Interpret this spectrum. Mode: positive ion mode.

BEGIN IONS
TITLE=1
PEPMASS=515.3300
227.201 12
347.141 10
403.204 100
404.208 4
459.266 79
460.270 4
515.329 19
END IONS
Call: Likely formula C31H47O4P ([M+H]+, ion C31H48O4P+). This scan alone may not settle the call. Confidence 0.76. Retention 33.1 min.
Fragment ions: m/z 515.329 precursor; m/z 459.266 C27H40O4P+ (loss of C4H8); m/z 403.204 C23H32O4P+; m/z 347.141 C19H24O4P+

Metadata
Organism: Homo sapiens
MS platform: LTQ Orbitrap Velos
Treatment: mock infection
Method: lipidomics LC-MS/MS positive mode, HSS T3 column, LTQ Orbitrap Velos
Material: primary human airway epithelial cells
Time: 24 h
Title: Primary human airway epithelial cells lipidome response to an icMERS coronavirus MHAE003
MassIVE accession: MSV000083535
